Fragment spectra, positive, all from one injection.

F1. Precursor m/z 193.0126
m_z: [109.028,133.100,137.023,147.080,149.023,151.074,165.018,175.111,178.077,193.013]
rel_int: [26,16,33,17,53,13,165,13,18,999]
annotation: ["C6H5O2+ (loss of C3O3)",null,"C7H5O3+ (loss of C2O2)",null,"C8H5O3+ (loss of CO2)",null,"C8H5O4+ (loss of CO)",null,null,"C9H5O5+ precursor"]
Result: Ion C9H5O5+, likely [M+H]+ of C9H4O5; structure open. Estimated probability 0.74. Elutes at 11.0 min.
Ranked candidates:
Trimellitic anhydride, O=C(O)c1ccc2c(c1)C(=O)OC2=O as [M+H]+, p=0.07
1,2,4-Benzenetricarboxylic acid, O=C(O)c1ccc(C(=O)O)c(C(=O)O)c1 as [M+H-H2O]+, p=0.07
3H-furo[3,4-f][1,2]benzodioxole-5,7-dione, O=C1OC(=O)c2cc3c(cc21)COO3 as [M+H]+, p=0.07
2-hydroxy-5,6-dioxo-1-benzofuran-3-carbaldehyde, O=Cc1c(O)oc2c1=CC(=O)C(=O)C=2 as [M+H]+, p=0.06
4-hydroxycyclohepta[c]furan-1,3,5-trione, O=C1OC(=O)c2c1cccc(=O)c2O as [M+H]+, p=0.05
something else, p=0.68

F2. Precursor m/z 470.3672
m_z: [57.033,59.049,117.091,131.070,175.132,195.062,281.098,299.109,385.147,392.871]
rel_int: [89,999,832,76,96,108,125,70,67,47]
annotation: ["C3H5O+","C3H7O+","C6H13O2+","C6H11O3+","C9H19O3+",null,null,null,null,null]
Result: Ion C23H52NO8+, likely [M+NH4]+ of C23H48O8; structure open. Class: Organooxygen compounds. A better scan would help confirm this. Estimated probability 0.88. Elutes at 11.5 min.
Ranked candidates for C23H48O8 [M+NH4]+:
CCOC(C)COC(C)COC(C)COC(C)COC(C)COC(C)COC(C)CO, p=0.19
CCOCC(C)OCC(C)OCC(C)OCC(C)OCC(C)OCC(C)OCC(C)O, p=0.12
something else, p=0.69

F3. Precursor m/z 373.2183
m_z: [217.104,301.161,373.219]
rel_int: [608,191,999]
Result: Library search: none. No confident formula. Elutes at 10.9 min.

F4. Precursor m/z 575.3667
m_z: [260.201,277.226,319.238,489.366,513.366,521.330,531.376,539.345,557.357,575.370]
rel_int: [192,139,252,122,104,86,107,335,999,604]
annotation: ["C17H26NO+","C17H29N2O+","C19H31N2O2+","C29H49N2O4+ (loss of C3H2O3)","C31H49N2O4+ (loss of CH2O3)",null,"C31H51N2O5+ (loss of CO2)","C32H47N2O5+ (loss of 2 H2O)","C32H49N2O6+ (loss of H2O)","C32H51N2O7+ precursor"]
Result: Tentative composition C32H51N2O7+. Estimated probability 0.58. Elutes at 11.8 min.

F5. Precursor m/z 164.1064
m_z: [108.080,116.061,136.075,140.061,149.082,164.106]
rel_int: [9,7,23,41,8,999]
annotation: ["C7H10N+ (loss of C3H4O)","C9H8+•","C8H10NO+ (loss of C2H4)",null,"C9H11NO+•","C10H14NO+ precursor"]
Result: Tentative composition C10H14NO+. Estimated probability 0.78. Elutes at 10.6 min.

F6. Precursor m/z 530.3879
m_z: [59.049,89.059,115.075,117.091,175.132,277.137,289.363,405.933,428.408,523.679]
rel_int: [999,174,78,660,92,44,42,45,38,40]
annotation: ["C3H7O+","C4H9O2+","C6H11O2+","C6H13O2+","C9H19O3+",null,null,null,null,null]
Result: Ion C25H56NO10+, likely [M+NH4]+ of C25H52O10; structure open. Estimated probability 0.77. Elutes at 12.0 min.

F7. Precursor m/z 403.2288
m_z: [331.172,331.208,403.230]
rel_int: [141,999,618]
annotation: ["C14H28NaO7+ (loss of C4H8O)","C15H32NaO6+ (loss of C3H4O2)","C18H36NaO8+ precursor"]
Result: Tentative composition C18H36NaO8+. Estimated probability 0.57. Elutes at 10.0 min.

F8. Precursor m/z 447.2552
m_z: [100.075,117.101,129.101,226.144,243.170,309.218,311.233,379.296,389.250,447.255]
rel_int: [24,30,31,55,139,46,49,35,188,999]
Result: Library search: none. Ranked ion formulas (unconfirmed): C18H35N6O7+ 0.09. Low-mass fragments fit 117.101 C5H13N2O+. Elutes at 10.8 min.

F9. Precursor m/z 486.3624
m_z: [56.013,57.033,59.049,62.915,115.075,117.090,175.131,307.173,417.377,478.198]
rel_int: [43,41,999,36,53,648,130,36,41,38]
annotation: [null,"C3H5O+","C3H7O+",null,"C6H11O2+","C6H13O2+","C9H19O3+",null,null,null]
Result: Tentative composition C23H52NO9+. Estimated probability 0.57. Elutes at 11.7 min.
Ranked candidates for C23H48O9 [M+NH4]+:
CC(CO)OCC(C)OCC(C)OCC(C)OCC(C)OCC(C)OCC(C)OCCO (in silico), p=0.11
CC(O)COC(C)COC(C)COC(C)COC(C)COC(C)COC(C)COCCO (in silico), p=0.03
something else, p=0.86

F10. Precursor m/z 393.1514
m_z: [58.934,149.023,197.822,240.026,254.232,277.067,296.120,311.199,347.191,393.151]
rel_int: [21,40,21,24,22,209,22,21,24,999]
annotation: [null,"C8H5O3+",null,"C10H8O7+•",null,"C12H14NaO6+",null,null,null,"C18H26NaO8+ precursor"]
Result: Tentative composition C18H26NaO8+. Estimated probability 0.73. Elutes at 10.2 min.

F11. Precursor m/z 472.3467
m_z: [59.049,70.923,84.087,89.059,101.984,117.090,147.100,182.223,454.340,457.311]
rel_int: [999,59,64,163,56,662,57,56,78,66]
annotation: ["C3H7O+",null,null,"C4H9O2+",null,"C6H13O2+","C7H15O3+",null,null,null]
Result: Ion C22H50NO9+, likely [M+NH4]+ of C22H46O9; structure open. Class: Organooxygen compounds. A better scan would help confirm this. Estimated probability 0.87. Elutes at 10.7 min.

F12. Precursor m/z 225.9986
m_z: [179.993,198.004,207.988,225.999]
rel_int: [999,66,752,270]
annotation: ["C8H6NS2+ (loss of CH2O2)","C8H8NOS2+ (loss of CO)","C9H6NOS2+ (loss of H2O)","C9H8NO2S2+ precursor"]
Result: Likely 2-(1,3-benzothiazol-2-ylsulfanyl)acetic acid, O=C(O)CSc1nc2ccccc2s1 (C9H7NO2S2, [M+H]+). Class: Benzothiazoles. Estimated probability 0.79. Elutes at 10.6 min.
Ranked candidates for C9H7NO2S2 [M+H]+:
2-(1,3-benzothiazol-2-ylsulfanyl)acetic acid, O=C(O)CSc1nc2ccccc2s1, p=0.79
something else, p=0.21

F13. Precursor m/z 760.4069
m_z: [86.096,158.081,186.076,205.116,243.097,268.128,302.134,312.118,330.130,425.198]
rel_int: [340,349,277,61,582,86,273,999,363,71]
annotation: ["C5H12N+","C7H12NO3+",null,null,"C10H15N2O5+","C12H18N3O4+",null,null,null,null]
Result: Tentative composition C33H58N7O13+. Estimated probability 0.77. Elutes at 10.4 min.

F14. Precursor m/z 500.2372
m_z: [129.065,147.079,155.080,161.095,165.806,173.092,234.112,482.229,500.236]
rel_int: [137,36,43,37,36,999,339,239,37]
annotation: ["C5H9N2O2+",null,"C7H11N2O2+",null,null,"C7H13N2O3+","C13H16NO3+","C26H32N3O6+ (loss of H2O)","C26H34N3O7+ precursor"]
Result: Tentative composition C26H34N3O7+. Class: Benzene and substituted derivatives. Estimated probability 0.66. Elutes at 11.3 min.

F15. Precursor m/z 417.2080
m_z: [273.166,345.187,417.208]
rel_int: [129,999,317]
annotation: ["C12H26NaO5+","C15H30NaO7+ (loss of C3H4O2)","C18H34NaO9+ precursor"]
Result: Ion C18H34NaO9+, likely [M+Na]+ of C18H34O9; structure open. Estimated probability 0.88. Elutes at 10.9 min.
Ranked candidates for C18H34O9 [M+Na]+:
C=CCOCCOCCOCCOCCOCCOCCOCCC(=O)O, p=0.18
something else, p=0.82

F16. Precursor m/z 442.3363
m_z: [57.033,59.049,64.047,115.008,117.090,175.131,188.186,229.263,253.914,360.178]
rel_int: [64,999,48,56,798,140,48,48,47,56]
annotation: ["C3H5O+","C3H7O+",null,null,"C6H13O2+",null,null,null,null,null]
Result: Likely PPG (7), CC(O)COC(C)COC(C)COC(C)COC(C)COC(C)COC(C)CO (C21H44O8, [M+NH4]+). Class: Organooxygen compounds. Estimated probability 0.84. Elutes at 11.4 min.
Ranked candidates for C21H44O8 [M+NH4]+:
PPG (7), CC(O)COC(C)COC(C)COC(C)COC(C)COC(C)COC(C)CO, p=0.84
CC(O)COCC(C)OCC(C)OCC(C)OCC(C)OCC(C)OCC(C)O, p=0.03
something else, p=0.13

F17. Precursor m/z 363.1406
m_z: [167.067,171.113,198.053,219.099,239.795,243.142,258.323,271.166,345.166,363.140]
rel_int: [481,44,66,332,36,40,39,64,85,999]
annotation: ["C7H12NaO3+",null,"C9H10O5+•","C11H16NaO3+",null,null,null,null,null,"C17H24NaO7+ precursor"]
Result: Tentative composition C17H24NaO7+. Estimated probability 0.71. Elutes at 10.9 min.

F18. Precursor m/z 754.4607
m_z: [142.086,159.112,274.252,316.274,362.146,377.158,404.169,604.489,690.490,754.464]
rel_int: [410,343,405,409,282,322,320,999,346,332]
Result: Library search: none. No confident formula. Low-mass fragments fit 159.112 C7H15N2O2+, 142.086 C7H12NO2+. Elutes at 11.5 min.

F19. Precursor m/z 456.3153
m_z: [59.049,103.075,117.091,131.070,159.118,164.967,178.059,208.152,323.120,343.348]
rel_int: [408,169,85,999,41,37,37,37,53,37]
annotation: ["C3H7O+","C5H11O2+","C6H13O2+","C6H11O3+",null,null,null,null,null,null]
Result: Ion C21H46NO9+, likely [M+NH4]+ of C21H42O9; structure open. A better scan would help confirm this. Estimated probability 0.89. Elutes at 11.8 min.
Ranked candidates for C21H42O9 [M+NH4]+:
CC(O)COC(C)COC(C)COC(C)COC(C)COC(C)COC(C)C(=O)O (in silico), p=0.11
CC(O)COC(C)COC(C)COC(C)COC(C)COC(C)COCCC(=O)O, p=0.04
something else, p=0.85

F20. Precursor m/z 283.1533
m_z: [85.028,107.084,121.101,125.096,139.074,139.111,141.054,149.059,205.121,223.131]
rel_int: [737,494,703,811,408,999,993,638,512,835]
annotation: ["C4H5O2+","C8H11+","C9H13+","C8H13O+","C8H11O2+","C9H15O+","C7H9O3+","C9H9O2+","C13H17O2+ (loss of C2H6O3)","C13H19O3+ (loss of C2H4O2)"]
Result: Ion C15H23O5+, likely [M+H]+ of C15H22O5; structure open. Estimated probability 0.82. Elutes at 12.1 min.

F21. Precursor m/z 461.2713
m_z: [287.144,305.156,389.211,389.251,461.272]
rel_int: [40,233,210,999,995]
annotation: ["C12H24NaO6+","C12H26NaO7+",null,null,"C21H42NaO9+ precursor"]
Result: Ion C21H42NaO9+, likely [M+Na]+ of C21H42O9; structure open. Estimated probability 0.89. Elutes at 11.5 min.
Ranked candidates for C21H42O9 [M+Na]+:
CC(O)COC(C)COC(C)COC(C)COC(C)COC(C)COCCC(=O)O, p=0.17
CCCCCCOCCOCCOCCOCCOCCOCCOCCC(=O)O, p=0.16
CC(O)COC(C)COC(C)COC(C)COC(C)COC(C)COC(C)C(=O)O (in silico), p=0.09
something else, p=0.58

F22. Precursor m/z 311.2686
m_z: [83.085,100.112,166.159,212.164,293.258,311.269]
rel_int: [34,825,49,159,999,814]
annotation: [null,"C6H14N+","C11H20N+","C12H22NO2+ (loss of C6H13N)","C18H33N2O+ (loss of H2O)","C18H35N2O2+ precursor"]
Result: Tentatively 1,8-diazacycloicosane-9,20-dione, O=C1CCCCCCCCCCC(=O)NCCCCCCN1 (C18H34N2O2, [M+H]+). Estimated probability 0.52. Elutes at 11.4 min.
Ranked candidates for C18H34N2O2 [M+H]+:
1,8-diazacycloicosane-9,20-dione, O=C1CCCCCCCCCCC(=O)NCCCCCCN1, p=0.52
something else, p=0.48

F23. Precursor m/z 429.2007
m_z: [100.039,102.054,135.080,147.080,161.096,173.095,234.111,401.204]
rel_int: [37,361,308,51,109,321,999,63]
annotation: [null,"C4H8NO2+","C9H11O+","C10H11O+","C11H13O+","C12H13O+","C13H16NO3+","C22H29N2O5+ (loss of CO)"]
Result: Ion C23H29N2O6+, likely [M+H]+ of C23H28N2O6; structure open. Estimated probability 0.83. Elutes at 11.8 min.
Ranked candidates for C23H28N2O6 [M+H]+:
CC(C)(c1ccc(OCC(O)CNC=O)cc1)c1ccc(OCC2CNC(=O)O2)cc1 (in silico), p=0.15
something else, p=0.85

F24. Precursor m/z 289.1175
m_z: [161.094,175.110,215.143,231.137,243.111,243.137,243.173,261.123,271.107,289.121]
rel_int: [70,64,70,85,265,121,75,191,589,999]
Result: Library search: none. Ranked ion formulas (unconfirmed): C15H17N2O4+ 0.88. If right, neutral C15H16N2O4, [M+H]+. If C15H17N2O4+: peaks explained: 271.107 C15H15N2O3+, 261.123 C14H17N2O3+, 243.111 C14H15N2O2+, 175.110 C12H15O+. Losses from the precursor: H2O to 271.107, CO to 261.123, CH2O2 to 243.111. Elutes at 10.8 min.

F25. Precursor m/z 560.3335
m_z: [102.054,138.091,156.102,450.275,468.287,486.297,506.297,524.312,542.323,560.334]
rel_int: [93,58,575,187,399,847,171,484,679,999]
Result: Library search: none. Ranked ion formulas (unconfirmed): C28H51NO8P+ 0.71; C33H47NNaO5+ 0.17; C30H46N3O7+ 0.09. If right, neutral C28H50NO8P, [M+H]+. If C28H51NO8P+: assigned ions: 542.323 C28H49NO7P+, 524.312 C28H47NO6P+, 486.297 C25H45NO6P+, 468.287 C25H43NO5P+, 450.275 C25H41NO4P+, 156.102 C8H14NO2+, 138.091 C8H12NO+, 102.054 C4H8NO2+. Losses from the precursor: H2O to 542.323, 2 H2O to 524.312. Elutes at 11.6 min.

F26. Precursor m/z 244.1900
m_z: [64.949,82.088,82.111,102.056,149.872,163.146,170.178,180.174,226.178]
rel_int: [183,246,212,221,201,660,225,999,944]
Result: [M+H]+ of C13H25NO3; probably N-Undecanoylglycine, CCCCCCCCCCC(=O)NCC(=O)O or a near isomer. Elutes at 11.8 min.

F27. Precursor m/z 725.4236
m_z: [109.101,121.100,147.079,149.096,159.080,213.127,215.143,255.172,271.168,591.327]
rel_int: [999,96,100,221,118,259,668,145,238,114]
annotation: ["C8H13+","C9H13+","C10H11O+","C10H13O+","C11H11O+","C15H17O+","C15H19O+",null,"C18H23O2+",null]
Result: Tentative composition C42H61O10+. Estimated probability 0.58. Elutes at 12.2 min.

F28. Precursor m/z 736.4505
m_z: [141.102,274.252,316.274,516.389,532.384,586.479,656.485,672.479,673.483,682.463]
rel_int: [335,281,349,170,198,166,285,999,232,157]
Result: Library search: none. No confident formula. Losses from the precursor: HPO3 to 656.485. Low-mass fragments fit 141.102 C7H13N2O+. Elutes at 11.6 min.

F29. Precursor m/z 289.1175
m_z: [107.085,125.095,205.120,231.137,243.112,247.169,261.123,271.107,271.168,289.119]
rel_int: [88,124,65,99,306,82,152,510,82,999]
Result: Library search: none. No confident formula. Losses from the precursor: H2O to 271.107, CO to 261.123, CH2O2 to 243.112. Low-mass fragments fit 107.085 C8H11+. Elutes at 12.0 min.

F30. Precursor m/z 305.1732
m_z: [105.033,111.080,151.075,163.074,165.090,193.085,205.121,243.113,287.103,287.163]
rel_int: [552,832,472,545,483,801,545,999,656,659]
annotation: ["C7H5O+","C7H11O+","C9H11O2+","C10H11O2+","C10H13O2+","C11H13O3+","C13H17O2+",null,null,"C18H23O3+ (loss of H2O)"]
Result: Tentative composition C18H25O4+. A better scan would help confirm this. Estimated probability 0.76. Elutes at 12.1 min.

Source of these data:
Source given for the study: environmental samples
Acquired on: Q Exactive
Preparation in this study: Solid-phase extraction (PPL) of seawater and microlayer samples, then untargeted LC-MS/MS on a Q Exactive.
This injection: material: sea surface microlayer; extract: solid-phase extraction (PPL); setting: seaspray mesocosm
Dataset: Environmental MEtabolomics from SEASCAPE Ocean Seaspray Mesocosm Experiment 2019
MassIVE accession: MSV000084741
